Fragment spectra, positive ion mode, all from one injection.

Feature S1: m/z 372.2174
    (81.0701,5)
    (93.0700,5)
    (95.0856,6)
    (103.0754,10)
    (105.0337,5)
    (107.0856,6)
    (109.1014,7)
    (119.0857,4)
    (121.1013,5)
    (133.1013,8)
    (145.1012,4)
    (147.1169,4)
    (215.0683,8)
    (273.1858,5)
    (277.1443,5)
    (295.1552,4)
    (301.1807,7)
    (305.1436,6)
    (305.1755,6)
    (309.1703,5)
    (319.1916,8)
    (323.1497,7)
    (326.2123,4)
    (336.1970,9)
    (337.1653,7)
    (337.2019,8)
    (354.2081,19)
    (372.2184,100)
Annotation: Ion formula C22H30NO4+; adduct and structure open. tR 507 s.
Peak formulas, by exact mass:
81.0701 C6H9+
93.0700 C7H9+
95.0856 C7H11+
103.0754 C5H11O2+
105.0337 C7H5O+
107.0856 C8H11+
109.1014 C8H13+
119.0857 C9H11+
121.1013 C9H13+
133.1013 C10H13+
145.1012 C11H13+
147.1169 C11H15+
273.1858 C18H25O2+ (loss of C4H5NO2)
277.1443 C16H21O4+ (loss of C6H9N)
301.1807 C19H25O3+ (loss of C3H5NO)
305.1755 C18H25O4+ (loss of C4H5N)
319.1916 C19H27O4+ (loss of C3H3N)
326.2123 C21H28NO2+ (loss of CH2O2)
336.1970 C22H26NO2+ (loss of 2 H2O)
372.2184 C22H30NO4+ (precursor)

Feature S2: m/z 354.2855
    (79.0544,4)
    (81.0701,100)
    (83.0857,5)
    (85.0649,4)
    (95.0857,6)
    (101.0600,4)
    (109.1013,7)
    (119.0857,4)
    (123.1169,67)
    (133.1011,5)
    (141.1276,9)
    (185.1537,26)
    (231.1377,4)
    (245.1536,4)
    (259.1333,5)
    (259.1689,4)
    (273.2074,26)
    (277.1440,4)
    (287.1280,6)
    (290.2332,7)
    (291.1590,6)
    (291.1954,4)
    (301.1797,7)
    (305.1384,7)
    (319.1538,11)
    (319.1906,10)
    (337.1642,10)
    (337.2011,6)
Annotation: Low-mass fragments fit 141.1276 C9H17O+, 123.1169 C9H15+, 109.1013 C8H13+, 95.0857 C7H11+, 81.0701 C6H9+. tR 508 s.

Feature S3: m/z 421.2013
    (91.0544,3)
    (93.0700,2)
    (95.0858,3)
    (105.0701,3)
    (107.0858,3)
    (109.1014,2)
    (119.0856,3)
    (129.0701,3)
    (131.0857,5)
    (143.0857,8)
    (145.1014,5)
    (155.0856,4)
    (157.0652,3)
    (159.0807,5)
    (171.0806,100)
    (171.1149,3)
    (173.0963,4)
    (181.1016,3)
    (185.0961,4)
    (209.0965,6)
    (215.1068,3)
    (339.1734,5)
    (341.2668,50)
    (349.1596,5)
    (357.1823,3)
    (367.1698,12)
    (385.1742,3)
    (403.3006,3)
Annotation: Best ion formula, uncertain: C26H29O5+. tR 538 s.
Peak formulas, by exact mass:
131.0857 C10H11+
143.0857 C11H11+
145.1014 C11H13+
159.0807 C11H11O+
171.0806 C12H11O+
209.0965 C15H13O+
349.1596 C26H21O+ (loss of H8O4)
367.1698 C26H23O2+ (loss of 3 H2O)

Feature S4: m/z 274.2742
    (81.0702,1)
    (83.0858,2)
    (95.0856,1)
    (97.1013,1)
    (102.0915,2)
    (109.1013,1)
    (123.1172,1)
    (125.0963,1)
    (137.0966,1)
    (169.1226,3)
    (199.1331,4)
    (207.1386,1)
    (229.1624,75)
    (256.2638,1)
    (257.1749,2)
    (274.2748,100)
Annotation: Ion formula C16H36NO2+; adduct and structure open. This scan alone may not settle the call. tR 544 s.

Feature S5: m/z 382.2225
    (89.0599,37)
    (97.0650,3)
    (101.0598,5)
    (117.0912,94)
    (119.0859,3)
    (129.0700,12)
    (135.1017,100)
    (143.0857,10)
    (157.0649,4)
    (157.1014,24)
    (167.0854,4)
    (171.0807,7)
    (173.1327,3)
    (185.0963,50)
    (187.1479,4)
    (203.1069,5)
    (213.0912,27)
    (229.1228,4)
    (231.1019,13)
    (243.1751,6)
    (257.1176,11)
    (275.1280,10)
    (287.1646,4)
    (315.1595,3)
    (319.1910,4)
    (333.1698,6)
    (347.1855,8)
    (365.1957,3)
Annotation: C20H32NO6+; most likely C20H28O6 as [M+NH4]+. No structure assigned. tR 557 s.
Peak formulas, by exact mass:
89.0599 C4H9O2+
101.0598 C5H9O2+
117.0912 C6H13O2+
129.0700 C10H9+
135.1017 C6H15O3+
143.0857 C11H11+
157.1014 C12H13+
171.0807 C12H11O+
185.0963 C13H13O+ (loss of C7H19NO5)
203.1069 C13H15O2+ (loss of C7H17NO4)
243.1751 C17H23O+ (loss of C3H9NO5)
319.1910 C19H27O4+ (loss of CH5NO2)
333.1698 C19H25O5+ (loss of CH7NO)
347.1855 C20H27O5+ (loss of H2O + NH3)

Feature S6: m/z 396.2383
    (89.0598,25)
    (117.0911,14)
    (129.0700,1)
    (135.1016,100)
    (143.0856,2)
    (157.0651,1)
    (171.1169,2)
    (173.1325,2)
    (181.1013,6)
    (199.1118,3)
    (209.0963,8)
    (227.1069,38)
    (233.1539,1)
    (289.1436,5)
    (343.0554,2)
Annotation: C21H34NO6+; most likely C21H30O6 as [M+NH4]+. No structure assigned. tR 584 s.
Peak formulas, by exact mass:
117.0911 C6H13O2+
135.1016 C6H15O3+
181.1013 C14H13+
209.0963 C15H13O+ (loss of C6H21NO5)

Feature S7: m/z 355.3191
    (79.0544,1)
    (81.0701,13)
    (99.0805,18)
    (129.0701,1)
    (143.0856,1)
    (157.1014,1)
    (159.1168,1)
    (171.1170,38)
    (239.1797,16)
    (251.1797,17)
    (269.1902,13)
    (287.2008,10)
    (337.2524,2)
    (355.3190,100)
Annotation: Low-mass fragments fit 99.0805 C6H11O+, 81.0701 C6H9+. tR 595 s.

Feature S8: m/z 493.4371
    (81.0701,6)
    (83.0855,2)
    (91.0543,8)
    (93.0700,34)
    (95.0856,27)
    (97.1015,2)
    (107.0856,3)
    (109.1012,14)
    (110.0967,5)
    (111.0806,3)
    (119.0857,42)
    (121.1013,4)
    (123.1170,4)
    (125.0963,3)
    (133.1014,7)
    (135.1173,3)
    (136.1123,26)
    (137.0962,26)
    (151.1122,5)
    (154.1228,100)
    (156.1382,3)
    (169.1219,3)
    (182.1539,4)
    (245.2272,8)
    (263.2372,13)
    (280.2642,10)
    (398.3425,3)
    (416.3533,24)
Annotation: Best ion formula, uncertain: C30H57N2O3+. This ion alone may not settle the call. tR 689 s.
Peak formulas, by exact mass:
81.0701 C6H9+
91.0543 C7H7+
93.0700 C7H9+
95.0856 C7H11+
109.1012 C8H13+
110.0967 C7H12N+
119.0857 C9H11+
133.1014 C10H13+
136.1123 C9H14N+
137.0962 C9H13O+
151.1122 C10H15O+
154.1228 C9H16NO+
182.1539 C11H20NO+
245.2272 C18H29+
263.2372 C18H31O+
280.2642 C18H34NO+
416.3533 C27H46NO2+ (loss of C3H11NO)

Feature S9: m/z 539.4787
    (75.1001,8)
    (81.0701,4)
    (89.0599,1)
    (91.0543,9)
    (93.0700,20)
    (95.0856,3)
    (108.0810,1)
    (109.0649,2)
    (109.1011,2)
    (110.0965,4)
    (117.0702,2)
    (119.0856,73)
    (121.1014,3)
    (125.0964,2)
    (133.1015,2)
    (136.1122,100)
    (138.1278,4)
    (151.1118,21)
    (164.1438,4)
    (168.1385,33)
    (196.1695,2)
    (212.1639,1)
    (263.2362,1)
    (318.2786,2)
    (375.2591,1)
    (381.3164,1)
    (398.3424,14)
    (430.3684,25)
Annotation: C32H63N2O4+; most likely C32H59NO4 as [M+NH4]+. No structure assigned. This scan alone may not settle the call. tR 711 s.
Peak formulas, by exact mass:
91.0543 C7H7+
93.0700 C7H9+
110.0965 C7H12N+
119.0856 C9H11+
136.1122 C9H14N+
151.1118 C10H15O+
164.1438 C11H18N+
168.1385 C10H18NO+

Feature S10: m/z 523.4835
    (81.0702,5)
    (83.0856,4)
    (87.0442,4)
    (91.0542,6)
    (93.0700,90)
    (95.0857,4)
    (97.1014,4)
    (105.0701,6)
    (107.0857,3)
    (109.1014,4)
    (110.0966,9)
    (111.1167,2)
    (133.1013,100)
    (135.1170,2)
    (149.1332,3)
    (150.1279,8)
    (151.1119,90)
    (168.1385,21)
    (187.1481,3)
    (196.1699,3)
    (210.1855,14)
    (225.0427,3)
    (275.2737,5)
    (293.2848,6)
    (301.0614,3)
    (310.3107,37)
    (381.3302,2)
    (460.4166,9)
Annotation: Best ion formula, uncertain: C32H63N2O3+. This ion alone may not settle the call. tR 717 s.
Peak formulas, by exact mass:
81.0702 C6H9+
83.0856 C6H11+
91.0542 C7H7+
93.0700 C7H9+
97.1014 C7H13+
105.0701 C8H9+
109.1014 C8H13+
110.0966 C7H12N+
133.1013 C10H13+
150.1279 C10H16N+
151.1119 C10H15O+
168.1385 C10H18NO+
210.1855 C13H24NO+
275.2737 C20H35+
293.2848 C20H37O+
310.3107 C20H40NO+
460.4166 C30H54NO2+ (loss of C2H9NO)

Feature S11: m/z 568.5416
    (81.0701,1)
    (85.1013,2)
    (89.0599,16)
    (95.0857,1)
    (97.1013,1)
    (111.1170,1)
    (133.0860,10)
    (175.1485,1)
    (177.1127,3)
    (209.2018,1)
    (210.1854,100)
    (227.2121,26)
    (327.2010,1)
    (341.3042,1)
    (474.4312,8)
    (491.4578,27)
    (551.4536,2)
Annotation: Low-mass fragments fit 133.0860 C6H13O3+, 89.0599 C4H9O2+. Tentative formulas, best first: C34H70N3O3+ (84% of fragment height). tR 718 s.

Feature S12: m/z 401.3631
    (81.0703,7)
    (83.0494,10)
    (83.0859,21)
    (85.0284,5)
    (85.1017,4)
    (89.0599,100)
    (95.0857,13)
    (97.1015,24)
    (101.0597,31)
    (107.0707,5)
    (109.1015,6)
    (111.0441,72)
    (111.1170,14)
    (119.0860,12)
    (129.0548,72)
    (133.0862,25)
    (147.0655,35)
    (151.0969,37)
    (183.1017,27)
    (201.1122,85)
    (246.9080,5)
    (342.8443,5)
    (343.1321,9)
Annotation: C24H49O4+; most likely C24H48O4 as [M+H]+. No structure assigned. Class: Organooxygen compounds. This scan alone may not settle the call. tR 724 s.
Peak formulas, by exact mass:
81.0703 C6H9+
83.0494 C5H7O+
83.0859 C6H11+
85.0284 C4H5O2+
95.0857 C7H11+
97.1015 C7H13+
101.0597 C5H9O2+
107.0707 C4H11O3+
109.1015 C8H13+
111.0441 C6H7O2+
111.1170 C8H15+
119.0860 C9H11+
129.0548 C6H9O3+
147.0655 C6H11O4+
151.0969 C6H15O4+
Chance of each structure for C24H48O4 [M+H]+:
2-[2-[2-[(Z)-octadec-9-enoxy]ethoxy]ethoxy]ethanol, CCCCCCCCC=CCCCCCCCCOCCOCCOCCO, p=43%
not listed, p=57%

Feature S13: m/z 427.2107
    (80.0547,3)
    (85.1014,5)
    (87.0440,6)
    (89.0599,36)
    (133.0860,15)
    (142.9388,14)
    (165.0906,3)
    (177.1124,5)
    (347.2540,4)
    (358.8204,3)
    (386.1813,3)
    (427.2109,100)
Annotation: Losses from the precursor: SO3 to 347.2540. Low-mass fragments fit 133.0860 C6H13O3+, 89.0599 C4H9O2+, 87.0440 C4H7O2+, 85.1014 C6H13+. tR 727 s.

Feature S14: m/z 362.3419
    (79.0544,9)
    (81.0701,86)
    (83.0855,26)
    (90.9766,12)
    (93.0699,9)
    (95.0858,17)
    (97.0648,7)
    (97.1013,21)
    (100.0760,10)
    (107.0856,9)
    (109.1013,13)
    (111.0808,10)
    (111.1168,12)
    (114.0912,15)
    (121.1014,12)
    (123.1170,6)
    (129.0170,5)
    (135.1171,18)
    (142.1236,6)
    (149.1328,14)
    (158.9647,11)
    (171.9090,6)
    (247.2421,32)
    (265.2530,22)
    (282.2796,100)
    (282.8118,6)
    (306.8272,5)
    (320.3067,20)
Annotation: C24H44NO+; most likely C24H43NO as [M+H]+. No structure assigned. tR 739 s.
Peak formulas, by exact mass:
79.0544 C6H7+
81.0701 C6H9+
83.0855 C6H11+
93.0699 C7H9+
95.0858 C7H11+
97.0648 C6H9O+
97.1013 C7H13+
100.0760 C5H10NO+
107.0856 C8H11+
109.1013 C8H13+
111.0808 C7H11O+
111.1168 C8H15+
114.0912 C6H12NO+
121.1014 C9H13+
123.1170 C9H15+
135.1171 C10H15+
142.1236 C8H16NO+
149.1328 C11H17+
247.2421 C18H31+ (loss of C6H13NO)
265.2530 C18H33O+ (loss of C6H11N)
282.2796 C18H36NO+ (loss of C6H8)

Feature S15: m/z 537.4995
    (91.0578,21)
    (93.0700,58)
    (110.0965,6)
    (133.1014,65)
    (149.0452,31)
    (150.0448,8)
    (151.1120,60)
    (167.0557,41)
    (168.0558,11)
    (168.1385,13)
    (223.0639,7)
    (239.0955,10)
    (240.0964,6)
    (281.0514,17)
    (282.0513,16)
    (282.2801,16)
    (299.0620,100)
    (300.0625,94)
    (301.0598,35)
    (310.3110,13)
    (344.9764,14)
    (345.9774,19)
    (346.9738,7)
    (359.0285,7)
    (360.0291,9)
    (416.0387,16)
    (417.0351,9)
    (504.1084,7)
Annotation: Low-mass fragments fit 168.1385 C10H18NO+, 168.0558 C10H6N3+, 151.1120 C10H15O+, 133.1014 C10H13+, 110.0965 C7H12N+, 93.0700 C7H9+. tR 747 s.

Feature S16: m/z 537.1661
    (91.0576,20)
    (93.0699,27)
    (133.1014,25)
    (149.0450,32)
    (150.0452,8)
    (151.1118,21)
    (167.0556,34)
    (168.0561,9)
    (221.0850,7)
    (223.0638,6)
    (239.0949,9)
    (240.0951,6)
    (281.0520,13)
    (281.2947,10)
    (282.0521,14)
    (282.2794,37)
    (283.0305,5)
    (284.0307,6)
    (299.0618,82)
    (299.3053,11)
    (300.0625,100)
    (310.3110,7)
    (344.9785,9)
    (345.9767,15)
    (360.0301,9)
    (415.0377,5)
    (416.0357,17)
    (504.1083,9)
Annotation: Low-mass fragments fit 151.1118 C10H15O+, 149.0450 C5H9O5+, 133.1014 C10H13+, 93.0699 C7H9+. tR 752 s.

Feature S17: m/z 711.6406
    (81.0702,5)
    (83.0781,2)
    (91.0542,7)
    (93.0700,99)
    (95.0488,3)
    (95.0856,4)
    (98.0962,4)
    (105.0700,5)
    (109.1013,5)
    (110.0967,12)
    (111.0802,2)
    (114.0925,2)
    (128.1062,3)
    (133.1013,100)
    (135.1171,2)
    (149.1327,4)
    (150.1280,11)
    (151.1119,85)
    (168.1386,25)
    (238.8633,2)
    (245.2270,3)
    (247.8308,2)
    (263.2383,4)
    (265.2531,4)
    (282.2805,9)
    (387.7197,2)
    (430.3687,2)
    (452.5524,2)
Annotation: Tentative formulas, best first: C46H83N2O3+ (90% of fragment height). The first would be C46H82N2O3 as [M+H]+. Assuming C46H83N2O3+: assigned ions: 168.1386 C10H18NO+, 151.1119 C10H15O+, 150.1280 C10H16N+, 149.1327 C11H17+, 133.1013 C10H13+, 110.0967 C7H12N+, 109.1013 C8H13+, 105.0700 C8H9+, 95.0856 C7H11+, 93.0700 C7H9+, 91.0542 C7H7+, 81.0702 C6H9+. tR 778 s.

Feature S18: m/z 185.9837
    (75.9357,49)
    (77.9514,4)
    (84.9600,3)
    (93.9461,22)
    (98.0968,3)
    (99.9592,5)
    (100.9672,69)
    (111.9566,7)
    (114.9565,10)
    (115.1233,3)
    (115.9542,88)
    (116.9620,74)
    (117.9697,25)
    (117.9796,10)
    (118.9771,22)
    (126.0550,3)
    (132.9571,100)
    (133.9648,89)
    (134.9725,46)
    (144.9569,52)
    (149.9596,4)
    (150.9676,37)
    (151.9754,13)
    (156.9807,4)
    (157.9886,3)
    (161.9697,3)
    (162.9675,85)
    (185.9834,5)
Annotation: Likely inorganic or metal-containing ion. tR 788 s.

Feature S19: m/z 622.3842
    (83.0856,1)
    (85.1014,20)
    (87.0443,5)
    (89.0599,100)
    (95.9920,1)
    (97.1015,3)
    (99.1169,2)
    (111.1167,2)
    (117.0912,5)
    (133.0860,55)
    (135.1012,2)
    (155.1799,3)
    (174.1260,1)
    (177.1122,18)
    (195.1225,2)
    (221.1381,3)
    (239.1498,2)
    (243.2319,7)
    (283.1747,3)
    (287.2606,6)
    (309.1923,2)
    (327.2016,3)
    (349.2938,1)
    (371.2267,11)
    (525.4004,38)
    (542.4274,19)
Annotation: C27H60NO12S+; most likely C27H56O12S as [M+NH4]+. No structure assigned. Class: Organic sulfuric acids and derivatives. tR 789 s.
Peak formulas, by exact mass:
85.1014 C6H13+
87.0443 C4H7O2+
89.0599 C4H9O2+
117.0912 C6H13O2+
133.0860 C6H13O3+
177.1122 C8H17O4+
243.2319 C15H31O2+
525.4004 C27H57O9+ (loss of H3NO3S)
Chance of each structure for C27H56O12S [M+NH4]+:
CCCCCCCCCCCOCCOCCOCCOCCOCCOCCOCCOCCOS(=O)(=O)O (in silico), p=16%
not listed, p=84%

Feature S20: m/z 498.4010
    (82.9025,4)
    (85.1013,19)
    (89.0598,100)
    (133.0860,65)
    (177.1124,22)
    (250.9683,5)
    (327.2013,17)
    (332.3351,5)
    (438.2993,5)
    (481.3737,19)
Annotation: [M+NH4]+ of C25H52O8; a weak lead is CCCCCCCCCCCOCCOCCOCCOCCOCCOCCOCCO or something close to it. Class: Organooxygen compounds. tR 790 s.
Peak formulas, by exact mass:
85.1013 C6H13+
89.0598 C4H9O2+
133.0860 C6H13O3+
177.1124 C8H17O4+
327.2013 C14H31O8+ (loss of C11H25N)
481.3737 C25H53O8+ (loss of NH3)
Chance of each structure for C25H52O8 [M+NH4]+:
CCCCCCCCCCCOCCOCCOCCOCCOCCOCCOCCO, p=33%
not listed, p=67%

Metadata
Source given for the study: environmental samples
Acquired on: Q Exactive
Study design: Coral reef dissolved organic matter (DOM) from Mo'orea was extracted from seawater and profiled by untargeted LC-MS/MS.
Material: seawater DOM (PPL extract)
Method: Q Exactive LC-MS/MS, PPL extract
Setting: coral reef, Mo'orea
Dataset: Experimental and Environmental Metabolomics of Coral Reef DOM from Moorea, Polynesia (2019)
